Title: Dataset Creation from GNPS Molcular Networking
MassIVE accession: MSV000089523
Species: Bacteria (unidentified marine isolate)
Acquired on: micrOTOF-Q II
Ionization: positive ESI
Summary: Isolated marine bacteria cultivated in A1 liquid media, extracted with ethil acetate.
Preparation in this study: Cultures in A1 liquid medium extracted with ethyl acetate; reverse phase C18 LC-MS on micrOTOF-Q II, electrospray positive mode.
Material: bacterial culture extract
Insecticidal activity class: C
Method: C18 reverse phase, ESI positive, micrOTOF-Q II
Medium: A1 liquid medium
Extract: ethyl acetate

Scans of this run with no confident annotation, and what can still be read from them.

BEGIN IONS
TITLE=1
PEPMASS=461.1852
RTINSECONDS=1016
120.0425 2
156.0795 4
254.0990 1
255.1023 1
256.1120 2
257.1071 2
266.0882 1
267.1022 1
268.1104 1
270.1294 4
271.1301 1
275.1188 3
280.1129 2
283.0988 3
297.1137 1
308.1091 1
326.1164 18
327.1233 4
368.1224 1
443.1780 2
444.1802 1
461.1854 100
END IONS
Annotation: Ranked ion formulas (unconfirmed): C18H29N4O10+ (100% of fragment height). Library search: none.

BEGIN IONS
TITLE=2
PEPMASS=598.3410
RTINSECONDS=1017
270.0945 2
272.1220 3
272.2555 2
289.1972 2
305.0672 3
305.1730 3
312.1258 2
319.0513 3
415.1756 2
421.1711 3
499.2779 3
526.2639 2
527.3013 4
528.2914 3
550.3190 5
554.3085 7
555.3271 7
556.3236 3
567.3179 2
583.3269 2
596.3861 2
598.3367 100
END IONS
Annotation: Neutral losses: C2H2O to 556.3236, HNCO to 555.3271. Ranked ion formulas (unconfirmed): C27H52NO13+ (91% of fragment height); C34H48NO8+ (91% of fragment height). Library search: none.

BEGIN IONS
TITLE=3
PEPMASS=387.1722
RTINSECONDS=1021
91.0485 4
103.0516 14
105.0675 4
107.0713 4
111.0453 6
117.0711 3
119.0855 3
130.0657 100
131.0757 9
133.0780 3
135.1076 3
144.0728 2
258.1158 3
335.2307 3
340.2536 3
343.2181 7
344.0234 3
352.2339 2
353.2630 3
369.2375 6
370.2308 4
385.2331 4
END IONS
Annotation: Small ions: 111.0453 C6H7O2+. Ranked ion formulas (unconfirmed): C24H23N2O3+ (55% of fragment height). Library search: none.

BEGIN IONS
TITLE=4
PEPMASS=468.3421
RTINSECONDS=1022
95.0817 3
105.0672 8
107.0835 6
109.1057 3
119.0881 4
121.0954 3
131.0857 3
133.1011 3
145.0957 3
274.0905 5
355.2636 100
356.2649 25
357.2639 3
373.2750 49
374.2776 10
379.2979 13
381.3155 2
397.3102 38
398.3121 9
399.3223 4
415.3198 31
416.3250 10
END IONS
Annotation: Ranked ion formulas (unconfirmed): C25H46N3O5+ (89% of fragment height). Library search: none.

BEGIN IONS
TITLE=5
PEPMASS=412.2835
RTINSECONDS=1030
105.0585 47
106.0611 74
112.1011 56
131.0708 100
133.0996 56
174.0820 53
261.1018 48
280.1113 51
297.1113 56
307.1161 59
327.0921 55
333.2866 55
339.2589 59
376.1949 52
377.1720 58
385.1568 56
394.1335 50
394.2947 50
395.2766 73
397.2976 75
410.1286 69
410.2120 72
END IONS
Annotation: Tentative composition C26H38NO3+. This ion alone may not settle the call. Some main peaks are unassigned, so the spectrum may be mixed.

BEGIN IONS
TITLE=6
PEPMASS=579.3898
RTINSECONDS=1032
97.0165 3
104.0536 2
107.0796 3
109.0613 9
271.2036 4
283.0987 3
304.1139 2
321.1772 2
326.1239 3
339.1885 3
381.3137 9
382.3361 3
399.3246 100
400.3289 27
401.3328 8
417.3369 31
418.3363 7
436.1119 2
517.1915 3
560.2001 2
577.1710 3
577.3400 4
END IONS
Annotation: Neutral losses: C6H10O5 to 417.3369, C6H12O6 to 399.3246. Tentative composition C33H55O8+.

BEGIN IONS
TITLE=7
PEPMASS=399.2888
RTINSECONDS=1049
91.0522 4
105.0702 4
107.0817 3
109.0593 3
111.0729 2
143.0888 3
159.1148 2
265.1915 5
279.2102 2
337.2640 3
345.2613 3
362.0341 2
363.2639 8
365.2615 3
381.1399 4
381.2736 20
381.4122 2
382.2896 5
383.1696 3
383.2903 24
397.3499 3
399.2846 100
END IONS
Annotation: Neutral losses: H2O to 381.2736, 2 H2O to 363.2639. Tentative composition C26H39O3+.

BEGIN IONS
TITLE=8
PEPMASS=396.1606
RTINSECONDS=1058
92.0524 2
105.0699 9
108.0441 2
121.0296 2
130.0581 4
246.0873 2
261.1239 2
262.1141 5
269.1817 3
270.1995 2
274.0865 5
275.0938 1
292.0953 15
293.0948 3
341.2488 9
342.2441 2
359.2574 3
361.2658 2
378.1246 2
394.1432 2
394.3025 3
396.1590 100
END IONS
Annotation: Small ions: 105.0699 C8H9+. Formula: undetermined. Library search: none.

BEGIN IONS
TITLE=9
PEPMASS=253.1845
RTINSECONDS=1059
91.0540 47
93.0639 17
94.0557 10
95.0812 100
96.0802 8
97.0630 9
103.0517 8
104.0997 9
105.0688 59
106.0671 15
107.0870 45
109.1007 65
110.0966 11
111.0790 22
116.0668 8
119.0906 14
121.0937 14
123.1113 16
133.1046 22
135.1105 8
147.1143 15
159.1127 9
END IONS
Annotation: Small ions: 135.1105 C5H15N2O2+. Formula: undetermined. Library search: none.

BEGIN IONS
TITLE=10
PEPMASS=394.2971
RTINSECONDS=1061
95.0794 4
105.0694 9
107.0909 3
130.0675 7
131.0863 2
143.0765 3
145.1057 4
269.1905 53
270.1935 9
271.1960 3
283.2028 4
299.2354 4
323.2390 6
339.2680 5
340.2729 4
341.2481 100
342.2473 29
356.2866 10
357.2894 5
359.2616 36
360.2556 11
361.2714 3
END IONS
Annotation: Tentative composition C23H40NO4+.

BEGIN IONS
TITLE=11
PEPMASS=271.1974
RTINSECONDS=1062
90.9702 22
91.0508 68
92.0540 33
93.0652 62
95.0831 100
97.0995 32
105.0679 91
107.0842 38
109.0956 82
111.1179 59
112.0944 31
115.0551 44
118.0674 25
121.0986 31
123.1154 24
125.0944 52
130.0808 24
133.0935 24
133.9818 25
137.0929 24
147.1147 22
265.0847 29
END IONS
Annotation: Small ions: 111.1179 C8H15+, 97.0995 C7H13+. Formula: undetermined. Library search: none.

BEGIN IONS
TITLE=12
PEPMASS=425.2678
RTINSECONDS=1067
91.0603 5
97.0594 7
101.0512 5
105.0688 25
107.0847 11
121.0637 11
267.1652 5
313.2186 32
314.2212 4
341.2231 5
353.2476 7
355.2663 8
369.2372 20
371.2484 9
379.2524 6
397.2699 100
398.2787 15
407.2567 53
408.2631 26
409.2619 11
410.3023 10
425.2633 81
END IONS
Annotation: Neutral losses: H2O to 407.2567, CO to 397.2699. Tentative composition C27H37O4+.

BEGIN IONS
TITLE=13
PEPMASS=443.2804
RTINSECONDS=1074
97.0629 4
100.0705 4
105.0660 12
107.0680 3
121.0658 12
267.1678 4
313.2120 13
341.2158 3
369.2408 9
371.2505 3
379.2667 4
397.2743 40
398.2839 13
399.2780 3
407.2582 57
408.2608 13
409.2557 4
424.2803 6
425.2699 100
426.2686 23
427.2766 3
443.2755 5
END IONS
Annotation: Neutral losses: H2O to 425.2699, 2 H2O to 407.2582, CH2O2 to 397.2743. Formula: undetermined. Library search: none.

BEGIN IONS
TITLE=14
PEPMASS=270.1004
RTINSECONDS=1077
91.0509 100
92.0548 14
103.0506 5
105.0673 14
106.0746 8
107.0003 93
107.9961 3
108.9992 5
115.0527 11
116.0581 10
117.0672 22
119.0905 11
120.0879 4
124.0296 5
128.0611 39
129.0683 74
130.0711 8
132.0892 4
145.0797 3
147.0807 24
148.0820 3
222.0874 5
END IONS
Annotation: Formula: undetermined. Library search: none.

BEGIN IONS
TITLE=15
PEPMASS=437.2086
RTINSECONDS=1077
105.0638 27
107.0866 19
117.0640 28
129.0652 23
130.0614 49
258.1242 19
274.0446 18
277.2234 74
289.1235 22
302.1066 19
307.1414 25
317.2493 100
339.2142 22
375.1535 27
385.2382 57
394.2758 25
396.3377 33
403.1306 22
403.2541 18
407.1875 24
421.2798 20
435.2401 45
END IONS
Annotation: Small ions: 107.0866 C8H11+, 105.0638 C3H9N2O2+. Formula: undetermined. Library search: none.

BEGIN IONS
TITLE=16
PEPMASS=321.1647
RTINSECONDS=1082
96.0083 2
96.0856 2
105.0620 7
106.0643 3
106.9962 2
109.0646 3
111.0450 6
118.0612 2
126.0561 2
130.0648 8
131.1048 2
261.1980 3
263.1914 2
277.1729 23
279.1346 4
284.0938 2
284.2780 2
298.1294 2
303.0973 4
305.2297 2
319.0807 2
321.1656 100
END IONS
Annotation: Neutral losses: CO2 to 277.1729. Small ions: 126.0561 C6H8NO2+, 96.0083 C4H2NO2+. Formula: undetermined. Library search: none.

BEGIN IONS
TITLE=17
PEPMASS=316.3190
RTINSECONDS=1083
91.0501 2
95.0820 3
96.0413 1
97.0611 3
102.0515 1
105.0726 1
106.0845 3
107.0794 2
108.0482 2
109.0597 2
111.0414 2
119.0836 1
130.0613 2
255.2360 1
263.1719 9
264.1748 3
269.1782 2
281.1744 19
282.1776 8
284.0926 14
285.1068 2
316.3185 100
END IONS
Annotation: Small ions: 107.0794 C3H11N2O2+, 106.0845 C4H12NO2+. Formula: undetermined. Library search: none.

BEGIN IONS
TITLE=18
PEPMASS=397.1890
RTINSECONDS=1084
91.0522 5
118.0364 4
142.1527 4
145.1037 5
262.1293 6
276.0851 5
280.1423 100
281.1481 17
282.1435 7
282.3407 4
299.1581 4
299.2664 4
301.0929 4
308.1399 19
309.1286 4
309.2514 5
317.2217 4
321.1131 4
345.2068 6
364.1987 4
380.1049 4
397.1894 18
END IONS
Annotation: Ion C21H25N4O4+, likely [M+H]+ of C21H24N4O4; structure open. A better scan would help confirm this.
Structure candidates for C21H24N4O4 [M+H]+, most likely first: CC(C)CC(NC(=O)c1cc2c(cn1)[nH]c1ccccc12)C(=O)NC(C)C(=O)O, p=0.15 | CCC(C)C(NC(=O)c1cc2c(cn1)[nH]c1ccccc12)C(=O)NC(C)C(=O)O, p=0.09 | other, p=0.76

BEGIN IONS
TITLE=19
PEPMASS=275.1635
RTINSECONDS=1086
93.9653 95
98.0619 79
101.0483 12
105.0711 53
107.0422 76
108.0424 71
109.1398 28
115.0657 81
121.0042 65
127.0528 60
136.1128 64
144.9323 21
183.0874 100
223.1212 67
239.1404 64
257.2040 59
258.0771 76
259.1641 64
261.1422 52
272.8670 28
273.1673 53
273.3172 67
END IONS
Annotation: Neutral losses: 2 H2O to 239.1404. Small ions: 136.1128 C9H14N+. Formula: undetermined. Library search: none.

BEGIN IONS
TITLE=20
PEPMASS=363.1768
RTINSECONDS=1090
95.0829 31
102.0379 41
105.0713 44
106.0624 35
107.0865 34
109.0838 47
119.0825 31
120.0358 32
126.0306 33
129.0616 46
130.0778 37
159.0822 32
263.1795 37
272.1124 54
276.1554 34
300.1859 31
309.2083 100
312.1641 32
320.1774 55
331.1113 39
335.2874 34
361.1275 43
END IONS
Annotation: Neutral losses: C3H9NO2 to 272.1124. Small ions: 107.0865 C8H11+. Formula: undetermined. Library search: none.

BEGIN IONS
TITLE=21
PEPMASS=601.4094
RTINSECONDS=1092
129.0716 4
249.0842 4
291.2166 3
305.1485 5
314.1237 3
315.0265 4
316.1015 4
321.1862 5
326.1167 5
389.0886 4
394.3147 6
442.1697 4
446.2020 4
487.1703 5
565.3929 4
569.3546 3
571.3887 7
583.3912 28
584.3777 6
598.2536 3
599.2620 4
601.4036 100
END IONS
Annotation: Neutral losses: NH3 to 584.3777, H2O to 583.3912. Formula: undetermined. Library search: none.

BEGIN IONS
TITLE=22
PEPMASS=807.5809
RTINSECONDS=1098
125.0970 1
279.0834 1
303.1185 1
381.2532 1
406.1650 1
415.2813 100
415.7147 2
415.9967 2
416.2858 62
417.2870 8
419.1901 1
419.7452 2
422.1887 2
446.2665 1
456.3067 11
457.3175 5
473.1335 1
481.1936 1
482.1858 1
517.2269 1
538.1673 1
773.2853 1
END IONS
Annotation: Tentative composition C48H80NaO8+.
